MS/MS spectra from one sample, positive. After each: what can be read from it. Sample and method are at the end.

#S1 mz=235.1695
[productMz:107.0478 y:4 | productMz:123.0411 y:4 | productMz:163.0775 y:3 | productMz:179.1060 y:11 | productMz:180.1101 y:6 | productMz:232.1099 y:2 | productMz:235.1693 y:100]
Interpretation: The ion is C15H23O2+. This scan alone may not settle the call. It comes off at 5.3 min.

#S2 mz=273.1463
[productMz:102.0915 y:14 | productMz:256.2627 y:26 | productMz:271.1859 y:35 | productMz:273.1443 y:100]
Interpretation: Tentative composition C15H22NaO3+. This scan alone may not settle the call. It comes off at 3.3 min.

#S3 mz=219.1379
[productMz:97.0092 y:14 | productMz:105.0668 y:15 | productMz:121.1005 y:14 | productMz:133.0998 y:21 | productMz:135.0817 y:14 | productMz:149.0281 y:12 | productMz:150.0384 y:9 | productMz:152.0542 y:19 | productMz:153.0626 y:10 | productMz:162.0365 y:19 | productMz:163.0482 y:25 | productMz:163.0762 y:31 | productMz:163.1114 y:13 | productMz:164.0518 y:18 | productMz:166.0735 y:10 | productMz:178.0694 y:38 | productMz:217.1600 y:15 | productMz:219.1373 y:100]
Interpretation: Tentative composition C14H19O2+. It comes off at 3.5 min.

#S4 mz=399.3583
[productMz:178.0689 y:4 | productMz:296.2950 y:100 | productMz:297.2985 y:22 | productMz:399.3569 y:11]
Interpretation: [M+H]+ of C23H46N2O3; probably pendecamaine, CCCCCCCCCCCCCCCC(=O)NCCC[N+](C)(C)CC(=O)[O-] or a near isomer. Likely class: Carboxylic acids and derivatives. It comes off at 5.0 min.
Peaks: 296.2950 C19H38NO+ loss of C4H9NO2; 399.3569 C23H47N2O3+ precursor
Candidates for C23H46N2O3 [M+H]+, with the chance of each: pendecamaine, CCCCCCCCCCCCCCCC(=O)NCCC[N+](C)(C)CC(=O)[O-], p=0.80; other, p=0.20

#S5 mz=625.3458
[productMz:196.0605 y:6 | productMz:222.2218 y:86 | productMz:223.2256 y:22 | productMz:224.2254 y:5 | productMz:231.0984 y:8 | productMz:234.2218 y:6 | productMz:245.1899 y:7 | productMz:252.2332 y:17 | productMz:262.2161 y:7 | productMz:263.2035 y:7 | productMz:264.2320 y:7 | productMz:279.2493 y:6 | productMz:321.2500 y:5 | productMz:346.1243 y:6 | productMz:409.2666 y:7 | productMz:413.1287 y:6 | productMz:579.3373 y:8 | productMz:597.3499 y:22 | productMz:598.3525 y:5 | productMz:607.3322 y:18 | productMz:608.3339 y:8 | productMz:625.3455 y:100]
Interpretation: Tentative composition C30H49N4O10+. It comes off at 3.7 min.
Peaks: 196.0605 C9H10NO4+; 222.2218 C15H28N+; 231.0984 C9H15N2O5+; 234.2218 C16H28N+; 245.1899 C17H25O+; 252.2332 C16H30NO+; 262.2161 C17H28NO+; 264.2320 C17H30NO+; 321.2500 C14H33N4O4+; 346.1243 C13H20N3O8+; 409.2666 C17H37N4O7+; 413.1287 C16H21N4O9+; 579.3373 C29H47N4O8+ loss of CH2O2; 597.3499 C29H49N4O9+ loss of CO; 607.3322 C30H47N4O9+ loss of H2O; 625.3455 C30H49N4O10+ precursor

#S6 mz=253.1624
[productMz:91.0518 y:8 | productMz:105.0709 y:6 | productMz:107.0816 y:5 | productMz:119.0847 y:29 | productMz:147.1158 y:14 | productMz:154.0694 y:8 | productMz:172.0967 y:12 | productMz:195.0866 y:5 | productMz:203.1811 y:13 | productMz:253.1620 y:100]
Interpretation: Tentative composition C15H25OS+. This scan alone may not settle the call. It comes off at 3.8 min.

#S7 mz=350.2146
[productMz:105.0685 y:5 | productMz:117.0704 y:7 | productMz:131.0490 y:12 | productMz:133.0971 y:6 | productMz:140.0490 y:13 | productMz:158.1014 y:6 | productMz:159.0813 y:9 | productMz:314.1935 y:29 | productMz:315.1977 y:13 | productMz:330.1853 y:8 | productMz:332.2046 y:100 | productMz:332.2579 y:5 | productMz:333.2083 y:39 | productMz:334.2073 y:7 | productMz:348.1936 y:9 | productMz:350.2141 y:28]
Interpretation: Precursor loses H2O to 332.2046, 2 H2O to 314.1935. By mass alone: 117.0704 C9H9+. No confident formula. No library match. It comes off at 2.9 min.

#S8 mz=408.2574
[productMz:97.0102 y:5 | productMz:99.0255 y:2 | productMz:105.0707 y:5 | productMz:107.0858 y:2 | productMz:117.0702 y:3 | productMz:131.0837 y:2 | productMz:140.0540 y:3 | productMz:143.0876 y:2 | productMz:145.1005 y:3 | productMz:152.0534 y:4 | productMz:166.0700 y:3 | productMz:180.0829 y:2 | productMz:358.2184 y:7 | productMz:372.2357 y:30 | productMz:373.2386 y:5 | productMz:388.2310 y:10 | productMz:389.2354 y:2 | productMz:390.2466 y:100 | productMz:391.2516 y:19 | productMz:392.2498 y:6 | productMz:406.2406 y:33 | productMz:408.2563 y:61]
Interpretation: Tentative composition C23H38NO3S+. It comes off at 3.0 min.
Peaks: 97.0102 C5H5S+; 105.0707 C8H9+; 358.2184 C22H32NOS+ loss of CH6O2; 372.2357 C23H34NOS+ loss of 2 H2O; 390.2466 C23H36NO2S+ loss of H2O; 408.2563 C23H38NO3S+ precursor

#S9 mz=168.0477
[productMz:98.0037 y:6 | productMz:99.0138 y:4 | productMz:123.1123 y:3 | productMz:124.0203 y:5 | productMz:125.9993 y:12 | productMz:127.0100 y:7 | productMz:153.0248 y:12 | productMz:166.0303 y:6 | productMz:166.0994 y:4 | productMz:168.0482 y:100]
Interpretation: Tentative composition C8H10NOS+. The call may need more than this one scan. It comes off at 2.9 min.

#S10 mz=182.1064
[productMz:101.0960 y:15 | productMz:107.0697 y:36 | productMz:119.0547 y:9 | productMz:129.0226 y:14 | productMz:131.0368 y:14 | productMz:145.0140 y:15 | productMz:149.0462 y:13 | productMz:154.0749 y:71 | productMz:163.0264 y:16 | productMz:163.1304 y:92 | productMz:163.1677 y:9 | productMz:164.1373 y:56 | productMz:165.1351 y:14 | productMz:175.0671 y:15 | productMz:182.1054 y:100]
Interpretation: Precursor loses C2H4 to 154.0749. No confident formula. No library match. It comes off at 2.8 min.

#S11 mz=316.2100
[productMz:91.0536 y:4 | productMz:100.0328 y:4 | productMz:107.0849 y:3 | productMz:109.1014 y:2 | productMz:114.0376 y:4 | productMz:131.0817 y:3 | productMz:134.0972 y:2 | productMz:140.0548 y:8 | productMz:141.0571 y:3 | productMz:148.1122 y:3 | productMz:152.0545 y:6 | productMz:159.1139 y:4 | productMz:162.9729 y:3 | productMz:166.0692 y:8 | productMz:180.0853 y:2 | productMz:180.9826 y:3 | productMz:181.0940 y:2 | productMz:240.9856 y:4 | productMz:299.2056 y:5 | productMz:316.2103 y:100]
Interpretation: By mass alone: 148.1122 C10H14N+, 134.0972 C9H12N+, 109.1014 C8H13+, 107.0849 C8H11+, 91.0536 C7H7+. No confident formula. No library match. It comes off at 5.5 min.

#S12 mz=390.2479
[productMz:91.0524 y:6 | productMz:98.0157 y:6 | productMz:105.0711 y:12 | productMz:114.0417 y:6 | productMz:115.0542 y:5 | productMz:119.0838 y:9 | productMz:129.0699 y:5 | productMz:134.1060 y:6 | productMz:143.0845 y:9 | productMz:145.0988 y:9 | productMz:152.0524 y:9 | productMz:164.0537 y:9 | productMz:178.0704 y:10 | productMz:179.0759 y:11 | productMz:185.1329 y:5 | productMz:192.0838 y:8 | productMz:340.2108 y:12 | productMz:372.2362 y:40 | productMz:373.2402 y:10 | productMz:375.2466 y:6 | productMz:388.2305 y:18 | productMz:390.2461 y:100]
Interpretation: Tentative composition C23H36NO2S+. This scan alone may not settle the call. It comes off at 3.6 min.
Peaks: 115.0542 C9H7+; 129.0699 C10H9+; 143.0845 C11H11+; 152.0524 C8H10NS+; 164.0537 C9H10NS+; 179.0759 C10H13NS+•; 185.1329 C14H17+; 192.0838 C11H14NS+ loss of C12H22O2; 340.2108 C22H30NS+ loss of CH6O2; 372.2362 C23H34NOS+ loss of H2O; 390.2461 C23H36NO2S+ precursor
Candidates, with the chance of each: CC(=Cc1csc(C)n1)C(O)CC=CCCCC(C)C(O)C(C)C(=O)C(C)C as [M+H-H2O]+, p=0.15; CCC(=O)CC(CCC=CC=CCCC=CC1CSC(C2CC2C)=N1)OC as [M+H]+, p=0.07; other, p=0.78

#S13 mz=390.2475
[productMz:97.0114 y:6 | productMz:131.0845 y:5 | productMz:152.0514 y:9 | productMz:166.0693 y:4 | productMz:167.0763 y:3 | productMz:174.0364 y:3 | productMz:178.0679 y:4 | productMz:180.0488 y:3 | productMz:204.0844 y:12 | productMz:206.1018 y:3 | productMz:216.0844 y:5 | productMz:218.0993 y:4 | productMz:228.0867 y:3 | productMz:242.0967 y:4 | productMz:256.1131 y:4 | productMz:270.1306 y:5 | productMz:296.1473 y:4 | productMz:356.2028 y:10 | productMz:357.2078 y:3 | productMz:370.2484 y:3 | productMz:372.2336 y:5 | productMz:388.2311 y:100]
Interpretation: Tentative composition C23H36NO2S+. It comes off at 3.0 min.

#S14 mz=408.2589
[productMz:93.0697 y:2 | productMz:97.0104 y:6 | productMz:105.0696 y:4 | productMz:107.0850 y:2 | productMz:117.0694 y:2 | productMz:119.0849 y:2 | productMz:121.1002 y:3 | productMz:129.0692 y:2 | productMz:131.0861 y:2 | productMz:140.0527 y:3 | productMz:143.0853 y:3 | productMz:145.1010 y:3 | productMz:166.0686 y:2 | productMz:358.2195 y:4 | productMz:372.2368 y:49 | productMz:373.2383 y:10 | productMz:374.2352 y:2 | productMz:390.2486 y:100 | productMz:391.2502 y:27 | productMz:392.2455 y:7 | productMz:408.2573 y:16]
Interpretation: Tentative composition C23H38NO3S+. It comes off at 2.9 min.
Peaks: 97.0104 C5H5S+; 358.2195 C22H32NOS+ loss of CH6O2; 372.2368 C23H34NOS+ loss of 2 H2O; 390.2486 C23H36NO2S+ loss of H2O; 408.2573 C23H38NO3S+ precursor

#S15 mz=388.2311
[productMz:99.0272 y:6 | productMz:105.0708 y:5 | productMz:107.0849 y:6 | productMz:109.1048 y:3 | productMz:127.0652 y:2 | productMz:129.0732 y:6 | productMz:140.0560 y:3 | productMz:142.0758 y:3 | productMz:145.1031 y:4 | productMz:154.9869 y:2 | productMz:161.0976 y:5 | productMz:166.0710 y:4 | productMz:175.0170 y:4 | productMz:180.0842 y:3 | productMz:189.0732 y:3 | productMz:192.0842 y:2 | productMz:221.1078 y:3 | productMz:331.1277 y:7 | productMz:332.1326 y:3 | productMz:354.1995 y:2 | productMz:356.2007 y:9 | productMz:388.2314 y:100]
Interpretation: By mass alone: 107.0849 C8H11+, 105.0708 C8H9+. No confident formula. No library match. It comes off at 3.7 min.

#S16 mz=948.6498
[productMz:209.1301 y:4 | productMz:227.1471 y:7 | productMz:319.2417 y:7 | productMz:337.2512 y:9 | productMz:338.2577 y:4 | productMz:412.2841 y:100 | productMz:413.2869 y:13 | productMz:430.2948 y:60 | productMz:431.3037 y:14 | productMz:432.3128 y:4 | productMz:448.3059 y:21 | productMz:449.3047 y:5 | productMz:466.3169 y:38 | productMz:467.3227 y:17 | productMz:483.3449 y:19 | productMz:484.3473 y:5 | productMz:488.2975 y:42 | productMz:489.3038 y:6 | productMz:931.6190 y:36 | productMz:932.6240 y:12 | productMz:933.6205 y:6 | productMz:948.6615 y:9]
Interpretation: [2M+NH4]+ of C26H43NO6; a weak lead is glycocholic acid, CC(CCC(=O)NCC(=O)O)C1CCC2C3C(O)CC4CC(O)CCC4(C)C3CC(O)C12C or something close to it. This ion alone may not settle the call. It comes off at 3.1 min.
Peaks: 319.2417 C24H31+; 337.2512 C24H33O+; 412.2841 C26H38NO3+; 430.2948 C26H40NO4+; 431.3037 C29H39N2O+; 448.3059 C26H42NO5+; 449.3047 C30H41O3+; 466.3169 C26H44NO6+; 931.6190 C52H87N2O12+ loss of NH3; 948.6615 C52H90N3O12+ precursor

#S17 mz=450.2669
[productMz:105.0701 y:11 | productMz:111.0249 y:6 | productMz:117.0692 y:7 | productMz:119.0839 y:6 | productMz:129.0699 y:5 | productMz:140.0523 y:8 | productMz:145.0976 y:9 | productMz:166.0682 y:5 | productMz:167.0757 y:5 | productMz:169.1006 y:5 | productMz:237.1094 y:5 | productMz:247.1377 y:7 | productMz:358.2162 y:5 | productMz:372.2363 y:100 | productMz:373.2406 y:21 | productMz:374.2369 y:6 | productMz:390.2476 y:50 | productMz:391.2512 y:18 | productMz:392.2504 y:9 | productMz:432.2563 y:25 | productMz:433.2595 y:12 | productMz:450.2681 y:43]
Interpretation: Ion C25H40NO4S+, likely [M+H]+ of C25H39NO4S; structure open. It comes off at 3.2 min.
Peaks: 105.0701 C8H9+; 117.0692 C9H9+; 129.0699 C10H9+; 140.0523 C7H10NS+; 166.0682 C9H12NS+; 169.1006 C13H13+; 247.1377 C12H23O3S+; 372.2363 C23H34NOS+ loss of C2H6O3; 374.2369 C19H36NO4S+ loss of C6H4; 390.2476 C23H36NO2S+ loss of C2H4O2; 432.2563 C25H38NO3S+ loss of H2O; 450.2681 C25H40NO4S+ precursor

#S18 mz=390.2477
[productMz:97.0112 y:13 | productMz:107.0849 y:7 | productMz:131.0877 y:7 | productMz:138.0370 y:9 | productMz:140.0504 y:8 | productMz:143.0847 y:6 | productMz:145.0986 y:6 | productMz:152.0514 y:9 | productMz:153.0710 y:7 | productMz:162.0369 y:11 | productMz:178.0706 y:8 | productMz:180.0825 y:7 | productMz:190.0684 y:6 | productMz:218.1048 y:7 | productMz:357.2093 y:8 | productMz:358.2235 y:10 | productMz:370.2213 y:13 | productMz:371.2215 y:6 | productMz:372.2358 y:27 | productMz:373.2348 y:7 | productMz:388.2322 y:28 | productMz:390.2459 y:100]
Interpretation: Tentative composition C23H36NO2S+. This scan alone may not settle the call. It comes off at 2.9 min.

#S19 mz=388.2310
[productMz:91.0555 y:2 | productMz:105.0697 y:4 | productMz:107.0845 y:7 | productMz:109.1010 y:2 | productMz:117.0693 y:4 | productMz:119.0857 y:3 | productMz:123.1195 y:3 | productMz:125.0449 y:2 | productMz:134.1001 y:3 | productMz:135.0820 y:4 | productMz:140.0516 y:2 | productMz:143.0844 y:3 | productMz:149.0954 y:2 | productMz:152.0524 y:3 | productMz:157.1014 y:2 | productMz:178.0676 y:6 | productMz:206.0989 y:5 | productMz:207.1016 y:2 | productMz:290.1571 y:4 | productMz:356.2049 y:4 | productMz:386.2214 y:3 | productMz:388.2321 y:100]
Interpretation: Precursor loses CH4O to 356.2049. By mass alone: 157.1014 C12H13+, 119.0857 C9H11+, 117.0693 C9H9+, 109.1010 C8H13+, 105.0697 C8H9+. No confident formula. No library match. It comes off at 3.1 min.

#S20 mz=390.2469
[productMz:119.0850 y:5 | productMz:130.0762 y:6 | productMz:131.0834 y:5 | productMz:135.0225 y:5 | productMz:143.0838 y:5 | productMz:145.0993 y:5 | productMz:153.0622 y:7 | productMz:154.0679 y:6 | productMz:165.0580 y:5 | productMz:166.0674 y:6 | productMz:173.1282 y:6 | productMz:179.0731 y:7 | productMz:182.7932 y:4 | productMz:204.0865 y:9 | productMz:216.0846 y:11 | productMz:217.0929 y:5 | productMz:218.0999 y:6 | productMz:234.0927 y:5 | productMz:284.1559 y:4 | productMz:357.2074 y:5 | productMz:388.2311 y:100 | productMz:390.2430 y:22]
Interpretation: Tentative composition C23H36NO2S+. This scan alone may not settle the call. It comes off at 3.0 min.

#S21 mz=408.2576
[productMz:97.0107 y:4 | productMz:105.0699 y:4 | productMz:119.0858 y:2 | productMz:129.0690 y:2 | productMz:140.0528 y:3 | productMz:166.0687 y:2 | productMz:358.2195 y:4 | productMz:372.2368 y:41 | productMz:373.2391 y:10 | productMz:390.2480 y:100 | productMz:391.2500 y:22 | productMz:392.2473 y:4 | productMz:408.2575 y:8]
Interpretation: Tentative composition C23H38NO3S+. It comes off at 2.9 min.
Peaks: 97.0107 C5H5S+; 105.0699 C8H9+; 372.2368 C23H34NOS+ loss of 2 H2O; 390.2480 C23H36NO2S+ loss of H2O; 408.2575 C23H38NO3S+ precursor

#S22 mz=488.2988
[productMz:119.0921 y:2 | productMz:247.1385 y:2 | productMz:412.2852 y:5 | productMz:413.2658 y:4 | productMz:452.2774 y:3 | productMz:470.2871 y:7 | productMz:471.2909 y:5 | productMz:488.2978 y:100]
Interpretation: Tentatively glycocholic acid, CC(CCC(=O)NCC(=O)O)C1CCC2C3C(O)CC4CC(O)CCC4(C)C3CC(O)C12C (C26H43NO6, [M+Na]+). Likely class: Steroids and steroid derivatives. It comes off at 3.0 min.
Peaks: 412.2852 C26H38NO3+ loss of H5NaO3; 413.2658 C24H38NaO4+ loss of C2H5NO2; 470.2871 C26H41NNaO5+ loss of H2O; 488.2978 C26H43NNaO6+ precursor
Candidates for C26H43NO6 [M+Na]+, with the chance of each: glycocholic acid, CC(CCC(=O)NCC(=O)O)C1CCC2C3C(O)CC4CC(O)CCC4(C)C3CC(O)C12C, p=0.55; CC(CCC(=O)NCC(=O)O)C1CCC2C3CC(O)C4CC(O)CCC4(C)C3CC(O)C12C, p=0.04; other, p=0.41

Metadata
Source: Cyanobacteria
Instrument: maXis
Dataset: Cyanobacteria Plate 32 33 34
